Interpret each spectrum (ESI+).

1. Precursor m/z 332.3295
>50%: 119.0853 [C9H11+]	332.3304 [precursor]. 15-50%: 212.2366 [C14H30N+]. <4%: 214.2524 [C14H32N+].
Assignment: Tentatively dodecyl-[(4-ethylphenyl)methyl]-dimethylazanium, CCCCCCCCCCCC[N+](C)(C)Cc1ccc(CC)cc1 or a related isomer (C23H42N, [M]+). Class: Benzene and substituted derivatives. Confidence 0.57. RT 14.2 min.
Structure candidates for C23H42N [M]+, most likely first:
dodecyl-[(4-ethylphenyl)methyl]-dimethylazanium, CCCCCCCCCCCC[N+](C)(C)Cc1ccc(CC)cc1, p=0.57
not listed, p=0.43

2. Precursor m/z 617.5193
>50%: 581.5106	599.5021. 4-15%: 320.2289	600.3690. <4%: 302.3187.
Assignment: Likely inorganic or metal-containing ion. Confidence 0.65. RT 12.9 min.

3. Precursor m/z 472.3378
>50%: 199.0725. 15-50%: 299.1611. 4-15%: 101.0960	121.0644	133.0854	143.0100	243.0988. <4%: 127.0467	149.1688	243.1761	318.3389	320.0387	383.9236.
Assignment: Small ions: 133.0854 C6H13O3+, 101.0960 C6H13O+. Tentative formulas, best first: C22H51NO7P+ (73% of fragment height). RT 13.4 min.

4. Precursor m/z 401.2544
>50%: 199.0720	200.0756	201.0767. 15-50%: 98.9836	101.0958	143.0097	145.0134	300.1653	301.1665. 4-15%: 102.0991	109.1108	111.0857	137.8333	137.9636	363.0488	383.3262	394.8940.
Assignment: Small ions: 145.0134 C5H5O5+, 101.0958 C6H13O+. RT 13.4 min.

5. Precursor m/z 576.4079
>50%: 133.0855 [C6H13O3+]	277.2155 [C18H29O2+]. 15-50%: 121.0644 [C8H9O+]	165.0905 [C10H13O2+]	177.1116 [C8H17O4+]	233.1893 [C16H25O+]. 4-15%: 131.0699 [C6H11O3+]	147.0799 [C10H11O+]	191.1061 [C12H15O2+]	209.1165 [C12H17O3+]	221.1374 [C10H21O5+]	259.2053 [C18H27O+]	321.2412	447.2575 [C22H39O9+]	559.3816 [C30H55O9+ loss of NH3]. <4%: 149.0954	167.1061	211.1322.
Assignment: [M+NH4]+ of C30H54O9; best candidate, uncertain: Anapoe-X-114, CC(C)(C)CC(C)(C)c1ccc(OCCOCCOCCOCCOCCOCCOCCOCCO)cc1. Class: Benzene and substituted derivatives. Confidence 0.61. RT 13.0 min.
Structure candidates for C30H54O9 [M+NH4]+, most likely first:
Anapoe-X-114, CC(C)(C)CC(C)(C)c1ccc(OCCOCCOCCOCCOCCOCCOCCOCCO)cc1, p=0.61
not listed, p=0.39

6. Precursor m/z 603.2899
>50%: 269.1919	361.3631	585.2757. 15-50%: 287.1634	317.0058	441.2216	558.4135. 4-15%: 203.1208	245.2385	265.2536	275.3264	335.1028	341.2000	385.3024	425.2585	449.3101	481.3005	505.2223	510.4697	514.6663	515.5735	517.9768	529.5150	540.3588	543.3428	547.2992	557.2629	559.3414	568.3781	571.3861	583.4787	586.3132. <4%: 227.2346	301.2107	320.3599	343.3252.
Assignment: Tentative composition C34H44NaO8+. RT 12.0 min.

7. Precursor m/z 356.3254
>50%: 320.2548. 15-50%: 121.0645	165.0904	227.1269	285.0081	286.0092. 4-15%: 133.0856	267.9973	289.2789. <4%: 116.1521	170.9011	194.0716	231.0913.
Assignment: Small ions: 133.0856 C6H13O3+, 121.0645 C8H9O+. RT 14.5 min.

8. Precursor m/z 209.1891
>50%: 209.1888 [precursor]. 15-50%: 121.1008 [C9H13+ loss of C5H12O]	127.0120	135.1166 [C10H15+ loss of C4H10O]	181.0585	191.1790 [C14H23+ loss of H2O]. 4-15%: 93.0696 [C7H9+]	95.0854 [C7H11+]	97.0645 [C6H9O+]	97.1009 [C7H13+]	98.9838	107.0852 [C8H11+]	109.1008 [C8H13+]	111.0806 [C7H11O+ loss of C7H14]	111.1168 [C8H15+ loss of C6H10O]	123.1162 [C9H15+ loss of C5H10O]	125.0958 [C8H13O+ loss of C6H12]	140.9912	149.1323 [C11H17+ loss of C3H8O]	153.1275 [C10H17O+ loss of C4H8]	163.1473 [C12H19+ loss of C2H6O]. <4%: 100.1114	135.0793	137.1323 [C10H17+ loss of C4H8O]	139.1114 [C9H15O+ loss of C5H10]	142.0481	149.0970	151.1489	163.1121	167.0064	167.1426 [C11H19O+ loss of C3H6]	181.1011	191.1072	191.1423.
Assignment: Tentatively the lipid FA 14:1 (C14H26O2, [M+H-H2O]+). Confidence 0.54. RT 16.0 min.

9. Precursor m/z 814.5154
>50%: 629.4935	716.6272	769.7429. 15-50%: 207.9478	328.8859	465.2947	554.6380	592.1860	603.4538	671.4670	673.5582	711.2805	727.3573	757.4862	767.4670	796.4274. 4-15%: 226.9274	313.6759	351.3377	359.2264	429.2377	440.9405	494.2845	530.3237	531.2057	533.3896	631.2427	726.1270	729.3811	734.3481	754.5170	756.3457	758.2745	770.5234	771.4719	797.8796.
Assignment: Tentative composition C36H82NO14P2+. This ion alone may not settle the call. RT 13.9 min.

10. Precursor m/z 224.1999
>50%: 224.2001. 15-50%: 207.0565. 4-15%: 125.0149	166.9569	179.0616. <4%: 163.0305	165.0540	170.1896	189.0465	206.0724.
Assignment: Tentative composition C14H26NO+. A better scan would help confirm this. RT 16.6 min.

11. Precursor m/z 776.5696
>50%: 133.0854 [C6H13O3+]. 15-50%: 117.0907 [C6H13O2+]	177.1114 [C8H17O4+]. 4-15%: 97.1009 [C7H13+]	111.1167 [C8H15+]	131.0699 [C6H11O3+]	184.0728. <4%: 99.1167	175.0957.
Assignment: Tentatively CCCCCCCCCCCCOCCOCCOCCOCCOCCOCCOCCOCCOCCOCCOCCOCCOCCO or a related isomer (C38H78O14, [M+NH4]+). Class: Organooxygen compounds. Confidence 0.57. RT 16.4 min.
Structure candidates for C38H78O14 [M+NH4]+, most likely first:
CCCCCCCCCCCCOCCOCCOCCOCCOCCOCCOCCOCCOCCOCCOCCOCCOCCO, p=0.57
not listed, p=0.43

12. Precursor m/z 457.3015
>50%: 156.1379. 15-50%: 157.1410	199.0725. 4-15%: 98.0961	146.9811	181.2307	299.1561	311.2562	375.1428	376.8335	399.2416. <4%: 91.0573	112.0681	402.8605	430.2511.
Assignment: Small ions: 156.1379 C9H18NO+, 98.0961 C6H12N+. RT 13.5 min.

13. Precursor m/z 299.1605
>50%: 199.0723 [C6H16O5P+]. 15-50%: 101.0958 [C6H13O+]	143.0098 [C2H8O5P+]	299.1609 [precursor]. 4-15%: 98.9839 [H4O4P+]	124.9994 [C2H6O4P+].
Assignment: Tentatively Bis(2-butoxyethyl) hydrogen phosphate, CCCCOCCOP(=O)(O)OCCOCCCC or a related isomer (C12H27O6P, [M+H]+). Class: Organic phosphoric acids and derivatives. Confidence 0.70. RT 13.5 min.
Structure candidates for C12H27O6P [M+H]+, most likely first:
Bis(2-butoxyethyl) hydrogen phosphate, CCCCOCCOP(=O)(O)OCCOCCCC, p=0.26
bis(1-butoxyethyl) hydrogen phosphate, CCCCOC(C)OP(=O)(O)OC(C)OCCCC, p=0.03
not listed, p=0.71

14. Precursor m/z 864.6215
>50%: 133.0856 [C6H13O3+]. 15-50%: 117.0906 [C6H13O2+]	177.1115 [C8H17O4+]. 4-15%: 97.1012 [C7H13+]	113.0592 [C6H9O2+]	131.0699 [C6H11O3+]	184.0733. <4%: 111.1160.
Assignment: Ion C42H90NO16+, likely [M+NH4]+ of C42H86O16; structure open. Confidence 0.81. RT 15.9 min.
Structure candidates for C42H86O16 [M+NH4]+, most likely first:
CCCCCCCCCCCCOCCOCCOCCOCCOCCOCCOCCOCCOCCOCCOCCOCCOCCOCCOCCO, p=0.45
not listed, p=0.55

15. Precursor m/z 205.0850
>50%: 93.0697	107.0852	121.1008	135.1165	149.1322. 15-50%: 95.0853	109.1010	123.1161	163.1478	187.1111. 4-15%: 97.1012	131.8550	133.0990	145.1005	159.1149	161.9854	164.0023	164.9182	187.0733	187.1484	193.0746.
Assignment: Tentative composition C12H13O3+. The call may need more than this one scan. RT 12.3 min.

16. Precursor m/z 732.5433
>50%: 133.0855 [C6H13O3+]. 15-50%: 117.0908 [C6H13O2+]	177.1116 [C8H17O4+]	184.0728 [C9H12O4+•]. 4-15%: 97.1009 [C7H13+]	131.0699 [C6H11O3+]. <4%: 111.1166	175.0964.
Assignment: Tentatively CCCCCCCCCCCCOCCOCCOCCOCCOCCOCCOCCOCCOCCOCCOCCOCCO or a related isomer (C36H74O13, [M+NH4]+). Class: Organooxygen compounds. Confidence 0.56. RT 16.5 min.
Structure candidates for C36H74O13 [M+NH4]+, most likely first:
CCCCCCCCCCCCOCCOCCOCCOCCOCCOCCOCCOCCOCCOCCOCCOCCO, p=0.56
not listed, p=0.44

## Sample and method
Source: Mus musculus
Acquired on: LTQ Orbitrap Velos
Time: 2 days
Treatment: mock (PBS)
Strain: C57BL/6J
Extract: MPLEx chloroform/methanol, lipid phase
Material: brain cortex
Method: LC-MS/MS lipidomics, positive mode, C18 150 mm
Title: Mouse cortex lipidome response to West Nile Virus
Keywords: omics, lipidomics, WNV
